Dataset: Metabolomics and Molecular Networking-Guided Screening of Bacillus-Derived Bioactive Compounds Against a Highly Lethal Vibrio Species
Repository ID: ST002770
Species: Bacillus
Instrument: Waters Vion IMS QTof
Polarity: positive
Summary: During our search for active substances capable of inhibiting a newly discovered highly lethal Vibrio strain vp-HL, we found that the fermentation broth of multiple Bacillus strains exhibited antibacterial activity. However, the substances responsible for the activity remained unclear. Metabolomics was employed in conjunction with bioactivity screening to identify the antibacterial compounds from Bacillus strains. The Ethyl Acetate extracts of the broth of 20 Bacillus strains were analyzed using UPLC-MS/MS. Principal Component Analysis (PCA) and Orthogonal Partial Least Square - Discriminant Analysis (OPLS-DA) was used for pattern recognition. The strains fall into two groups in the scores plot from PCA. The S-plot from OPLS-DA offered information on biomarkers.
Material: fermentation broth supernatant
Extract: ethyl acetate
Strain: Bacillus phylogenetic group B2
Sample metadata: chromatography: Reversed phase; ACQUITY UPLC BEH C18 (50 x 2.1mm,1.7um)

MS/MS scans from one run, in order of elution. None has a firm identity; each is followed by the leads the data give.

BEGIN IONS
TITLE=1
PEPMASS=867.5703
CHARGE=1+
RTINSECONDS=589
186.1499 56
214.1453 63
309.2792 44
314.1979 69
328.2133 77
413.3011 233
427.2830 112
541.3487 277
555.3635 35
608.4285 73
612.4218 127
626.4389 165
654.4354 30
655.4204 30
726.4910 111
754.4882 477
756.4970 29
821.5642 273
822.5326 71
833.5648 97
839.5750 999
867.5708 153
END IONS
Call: Neutral losses: CO to 839.5750, CH2O2 to 821.5642.

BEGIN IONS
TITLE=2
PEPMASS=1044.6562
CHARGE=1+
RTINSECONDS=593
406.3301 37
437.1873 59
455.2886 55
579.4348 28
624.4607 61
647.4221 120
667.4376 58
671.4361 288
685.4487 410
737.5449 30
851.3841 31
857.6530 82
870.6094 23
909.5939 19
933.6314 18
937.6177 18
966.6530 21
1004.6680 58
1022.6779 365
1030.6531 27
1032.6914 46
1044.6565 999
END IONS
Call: Best ion formula, uncertain: C52H91N7NaO13+. Class: Peptidomimetics.

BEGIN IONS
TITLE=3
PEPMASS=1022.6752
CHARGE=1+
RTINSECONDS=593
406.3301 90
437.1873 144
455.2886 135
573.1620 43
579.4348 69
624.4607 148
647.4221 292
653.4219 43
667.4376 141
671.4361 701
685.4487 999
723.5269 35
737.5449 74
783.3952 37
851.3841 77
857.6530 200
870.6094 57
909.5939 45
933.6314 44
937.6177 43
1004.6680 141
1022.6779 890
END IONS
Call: Neutral losses: H2O to 1004.6680. [M+H]+ of C52H91N7O13; probably Surfactin B, CC(C)CCCCCCCCC1CC(=O)NC(CCC(=O)O)C(=O)NC(CC(C)C)C(=O)NC(CC(C)C)C(=O)NC(C(C)C)C(=O)NC(CC(=O)O)C(=O)NC(CC(C)C)C(=O)NC(CC(C)C)C(=O)O1 or a near isomer. Class: Peptidomimetics.

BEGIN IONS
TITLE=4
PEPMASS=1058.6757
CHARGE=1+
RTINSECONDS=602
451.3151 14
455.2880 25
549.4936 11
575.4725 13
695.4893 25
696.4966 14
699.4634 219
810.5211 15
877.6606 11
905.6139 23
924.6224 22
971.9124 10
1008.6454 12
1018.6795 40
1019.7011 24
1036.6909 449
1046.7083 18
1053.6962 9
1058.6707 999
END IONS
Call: Best ion formula, uncertain: C53H93N7NaO13+.

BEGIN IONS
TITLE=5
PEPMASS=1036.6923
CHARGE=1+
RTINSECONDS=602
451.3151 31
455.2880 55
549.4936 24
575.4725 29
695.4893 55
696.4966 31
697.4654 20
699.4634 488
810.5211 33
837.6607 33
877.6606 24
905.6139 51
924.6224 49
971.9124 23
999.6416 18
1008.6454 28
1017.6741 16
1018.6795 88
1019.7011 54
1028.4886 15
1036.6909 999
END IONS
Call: Neutral losses: H2O to 1018.6795. Fragments: 1018.6795 C53H92N7O12+, 924.6224 C48H86N5O12+, 575.4725 C30H63N4O6+. [M+H]+ of C53H93N7O13; a weak lead is Pumilacidin B, CC(C)CCCCCCCCCC1CC(=O)NC(CCC(=O)O)C(=O)NC(CC(C)C)C(=O)NC(CC(C)C)C(=O)NC(CC(C)C)C(=O)NC(CC(=O)O)C(=O)NC(CC(C)C)C(=O)NC(C(C)C)C(=O)O1 or something close to it. Class: Peptidomimetics.

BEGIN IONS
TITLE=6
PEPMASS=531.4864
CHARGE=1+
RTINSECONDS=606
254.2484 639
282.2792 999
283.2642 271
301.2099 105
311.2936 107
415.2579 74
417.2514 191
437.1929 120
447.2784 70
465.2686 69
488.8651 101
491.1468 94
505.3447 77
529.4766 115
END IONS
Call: Formula candidates: C34H63N2O2+, score 0.22.

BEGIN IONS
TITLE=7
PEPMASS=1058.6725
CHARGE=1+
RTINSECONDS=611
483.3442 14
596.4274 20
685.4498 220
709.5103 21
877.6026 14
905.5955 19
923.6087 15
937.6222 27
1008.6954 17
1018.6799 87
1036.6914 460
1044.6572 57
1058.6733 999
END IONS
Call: Best ion formula, uncertain: C53H93N7NaO13+.
